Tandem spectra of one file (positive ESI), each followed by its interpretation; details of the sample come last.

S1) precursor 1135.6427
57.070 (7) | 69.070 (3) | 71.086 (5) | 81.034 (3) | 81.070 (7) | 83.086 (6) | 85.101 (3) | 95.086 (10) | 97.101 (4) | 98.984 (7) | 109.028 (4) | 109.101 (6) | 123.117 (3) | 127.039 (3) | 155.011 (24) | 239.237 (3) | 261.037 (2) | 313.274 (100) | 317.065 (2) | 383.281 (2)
Small ions: 109.101 C8H13+, 95.086 C7H11+, 83.086 C6H11+, 81.070 C6H9+, 57.070 C4H9+. tR 14.0 min.

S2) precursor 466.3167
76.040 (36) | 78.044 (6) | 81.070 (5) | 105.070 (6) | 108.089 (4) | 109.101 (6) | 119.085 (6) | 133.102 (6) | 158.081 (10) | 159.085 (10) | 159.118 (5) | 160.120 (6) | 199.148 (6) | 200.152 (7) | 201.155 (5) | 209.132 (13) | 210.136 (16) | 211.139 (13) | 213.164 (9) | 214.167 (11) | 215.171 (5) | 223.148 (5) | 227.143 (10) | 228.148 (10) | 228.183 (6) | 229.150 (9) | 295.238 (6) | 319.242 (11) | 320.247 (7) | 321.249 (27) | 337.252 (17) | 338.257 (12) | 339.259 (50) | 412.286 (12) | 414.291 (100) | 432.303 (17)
Composition C26H44NO6+; not identified further. tR 8.5 min.

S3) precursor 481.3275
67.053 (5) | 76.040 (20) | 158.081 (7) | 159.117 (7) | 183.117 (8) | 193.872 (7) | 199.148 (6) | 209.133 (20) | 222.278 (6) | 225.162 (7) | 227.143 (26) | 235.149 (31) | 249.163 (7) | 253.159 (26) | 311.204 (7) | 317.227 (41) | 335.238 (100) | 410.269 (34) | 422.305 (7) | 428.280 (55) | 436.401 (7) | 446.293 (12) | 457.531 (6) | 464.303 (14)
[M+NH4]+ of C26H41NO6; a weak lead is 7-oxo-glycodeoxycholate, CC(CCC(=O)NCC(=O)O)C1CCC2C3C(=O)CC4CC(O)CCC4(C)C3CC(O)C12C or something close to it. Class: Steroids and steroid derivatives. tR 8.3 min.
Chance of each structure for C26H41NO6 [M+NH4]+: 7-oxo-glycodeoxycholate, CC(CCC(=O)NCC(=O)O)C1CCC2C3C(=O)CC4CC(O)CCC4(C)C3CC(O)C12C, p=35%; none of these, p=65%
Peaks: m/z 464.303 C26H42NO6+ (NH3 lost); m/z 428.280 C26H38NO4+ (2 H2O + NH3 lost); m/z 410.269 C26H36NO3+ (H9NO3 lost); m/z 335.238 C24H31O+; m/z 317.227 C24H29+; m/z 253.159 C18H21O+; m/z 235.149 C18H19+; m/z 227.143 C16H19O+; m/z 209.133 C16H17+; m/z 199.148 C15H19+; m/z 183.117 C14H15+; m/z 159.117 C12H15+; m/z 158.081 C7H12NO3+; m/z 76.040 C2H6NO2+

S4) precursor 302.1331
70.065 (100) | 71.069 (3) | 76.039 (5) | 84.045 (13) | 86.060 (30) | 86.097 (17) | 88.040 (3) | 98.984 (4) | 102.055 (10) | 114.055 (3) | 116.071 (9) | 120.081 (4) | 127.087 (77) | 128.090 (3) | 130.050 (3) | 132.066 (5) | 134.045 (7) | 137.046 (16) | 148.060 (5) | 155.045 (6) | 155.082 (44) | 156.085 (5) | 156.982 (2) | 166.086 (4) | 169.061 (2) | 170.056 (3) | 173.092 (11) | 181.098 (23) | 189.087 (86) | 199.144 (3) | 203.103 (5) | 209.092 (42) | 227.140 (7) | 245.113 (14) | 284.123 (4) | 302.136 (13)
Small ions: 173.092 C7H13N2O3+, 155.082 C7H11N2O2+, 155.045 C6H7N2O3+, 137.046 C5H5N4O+, 132.066 C5H10NO3+, 127.087 C6H11N2O+, 116.071 C5H10NO2+, 102.055 C4H8NO2+, 86.097 C5H12N+, 86.060 C4H8NO+, 84.045 C4H6NO+, 76.039 C2H6NO2+, 70.065 C4H8N+. Commonly read as 86.097 (leucine or isoleucine immonium), 70.065 (proline immonium), though other structures fit. tR 0.8 min.

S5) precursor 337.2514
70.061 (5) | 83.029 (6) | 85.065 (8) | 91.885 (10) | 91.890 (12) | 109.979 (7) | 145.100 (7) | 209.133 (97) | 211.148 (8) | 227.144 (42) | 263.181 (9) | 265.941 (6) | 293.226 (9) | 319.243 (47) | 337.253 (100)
Tentative composition C24H33O+. May be an in-source fragment. tR 8.5 min.
Peaks: m/z 337.253 precursor; m/z 319.243 C24H31+ (H2O lost); m/z 293.226 C22H29+ (C2H4O lost); m/z 263.181 C20H23+ (C4H10O lost); m/z 227.144 C16H19O+; m/z 211.148 C16H19+; m/z 209.133 C16H17+; m/z 85.065 C5H9O+

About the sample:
Species: Paenibacillus polymyxa
Instrument: Q Exactive
Extract: methanol-water 1:1
Method: C18 positive mode Q Exactive
Treatment: inoculated with Paenibacillus
Time: 8 days
Material: spent coffee grounds
Study: Paenibacillus in spent coffee grounds
Tags: Paenibacillus, Coffee, Food
